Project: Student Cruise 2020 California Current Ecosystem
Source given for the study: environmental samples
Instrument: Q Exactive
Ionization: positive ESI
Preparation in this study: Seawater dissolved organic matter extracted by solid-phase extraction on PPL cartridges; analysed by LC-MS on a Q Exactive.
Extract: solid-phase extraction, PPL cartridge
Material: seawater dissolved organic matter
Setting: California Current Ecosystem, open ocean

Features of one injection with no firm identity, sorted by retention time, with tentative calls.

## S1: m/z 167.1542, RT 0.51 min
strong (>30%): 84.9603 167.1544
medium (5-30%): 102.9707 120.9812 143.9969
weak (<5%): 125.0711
Tentative composition C10H19N2+. The call may need more than this one scan. Much of the strong signal is not assigned to this ion.

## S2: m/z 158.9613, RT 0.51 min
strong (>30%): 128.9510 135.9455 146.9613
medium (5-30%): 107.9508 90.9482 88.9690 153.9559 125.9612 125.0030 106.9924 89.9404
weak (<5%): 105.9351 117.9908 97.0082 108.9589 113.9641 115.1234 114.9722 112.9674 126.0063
Likely inorganic or metal-containing ion. Estimated probability 0.80.

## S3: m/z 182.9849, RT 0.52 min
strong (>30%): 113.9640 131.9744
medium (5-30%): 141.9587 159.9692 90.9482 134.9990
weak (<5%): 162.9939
Likely inorganic or metal-containing ion. Estimated probability 0.80.

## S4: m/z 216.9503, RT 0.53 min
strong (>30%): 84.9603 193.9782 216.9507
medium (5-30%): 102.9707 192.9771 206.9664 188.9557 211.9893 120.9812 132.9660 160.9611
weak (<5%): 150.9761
Likely inorganic or metal-containing ion. Estimated probability 0.80.

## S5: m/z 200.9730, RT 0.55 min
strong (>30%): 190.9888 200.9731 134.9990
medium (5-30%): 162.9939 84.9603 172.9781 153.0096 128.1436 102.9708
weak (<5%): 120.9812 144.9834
Reads as calcium adduct ion (CaC8H3NO3+). Estimated probability 0.93.

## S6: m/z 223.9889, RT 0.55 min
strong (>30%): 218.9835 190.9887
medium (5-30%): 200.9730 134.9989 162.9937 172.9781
Likely metal adduct ion. Estimated probability 0.58.

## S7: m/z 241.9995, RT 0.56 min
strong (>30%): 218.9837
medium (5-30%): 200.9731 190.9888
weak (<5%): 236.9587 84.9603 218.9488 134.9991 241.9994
Likely inorganic or metal-containing ion. Estimated probability 0.80.

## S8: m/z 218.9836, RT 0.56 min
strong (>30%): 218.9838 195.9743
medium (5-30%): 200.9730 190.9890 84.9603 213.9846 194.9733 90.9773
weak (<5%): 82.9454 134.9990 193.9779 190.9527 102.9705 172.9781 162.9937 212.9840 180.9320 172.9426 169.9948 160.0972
Likely inorganic or metal-containing ion. Estimated probability 0.80.

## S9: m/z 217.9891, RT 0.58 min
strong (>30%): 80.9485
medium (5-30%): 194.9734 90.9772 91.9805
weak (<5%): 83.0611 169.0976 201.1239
Likely inorganic or metal-containing ion. Estimated probability 0.80.

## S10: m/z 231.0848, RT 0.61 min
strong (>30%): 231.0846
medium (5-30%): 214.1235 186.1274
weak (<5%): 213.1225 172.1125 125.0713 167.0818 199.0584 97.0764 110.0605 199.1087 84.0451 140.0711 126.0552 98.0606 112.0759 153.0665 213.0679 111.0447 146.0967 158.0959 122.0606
Neutral losses: CH4O to 199.0584. Tentative composition C8H16NaO6+. A better scan would help confirm this.

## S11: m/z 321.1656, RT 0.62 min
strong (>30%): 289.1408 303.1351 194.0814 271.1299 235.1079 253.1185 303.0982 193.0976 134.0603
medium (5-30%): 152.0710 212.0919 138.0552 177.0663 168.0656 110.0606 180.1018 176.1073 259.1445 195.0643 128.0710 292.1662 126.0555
Neutral losses: CH4O to 289.1408. C13H25N2O7+; most likely C13H24N2O7 as [M+H]+. No structure assigned. A better scan would help confirm this. Estimated probability 0.85.

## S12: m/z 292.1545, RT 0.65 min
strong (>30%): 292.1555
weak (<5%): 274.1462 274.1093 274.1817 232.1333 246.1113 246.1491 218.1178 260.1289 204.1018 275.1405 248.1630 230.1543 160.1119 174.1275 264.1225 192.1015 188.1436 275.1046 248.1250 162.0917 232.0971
Neutral losses: H2O to 274.1462, CH4O to 260.1289, CH2O2 to 246.1491, C2H4O2 to 232.1333. Tentative composition C16H22NO4+. A better scan would help confirm this. Estimated probability 0.82.

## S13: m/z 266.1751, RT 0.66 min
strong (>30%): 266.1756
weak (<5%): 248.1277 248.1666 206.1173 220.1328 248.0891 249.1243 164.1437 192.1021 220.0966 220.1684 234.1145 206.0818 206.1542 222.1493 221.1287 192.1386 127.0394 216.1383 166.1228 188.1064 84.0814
Neutral losses: H2O to 248.1666, C2H4O2 to 206.1542. Peaks explained: 192.1021 C11H14NO2+, 164.1437 C11H18N+. Tentative composition C15H24NO3+.

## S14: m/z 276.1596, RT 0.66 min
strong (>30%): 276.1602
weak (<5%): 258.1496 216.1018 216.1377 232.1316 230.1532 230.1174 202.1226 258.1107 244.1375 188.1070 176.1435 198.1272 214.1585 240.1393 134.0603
Neutral losses: H2O to 258.1496, 2 H2O to 240.1393. Composition C16H22NO3+; not identified further. A better scan would help confirm this.

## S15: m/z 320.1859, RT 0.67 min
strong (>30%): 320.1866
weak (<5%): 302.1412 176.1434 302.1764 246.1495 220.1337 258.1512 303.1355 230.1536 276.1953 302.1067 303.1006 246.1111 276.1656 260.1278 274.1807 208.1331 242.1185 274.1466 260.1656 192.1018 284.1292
Neutral losses: H2O to 302.1764, CH2O2 to 274.1807, C2H4O2 to 260.1656. C18H26NO4+; most likely C18H25NO4 as [M+H]+. No structure assigned.
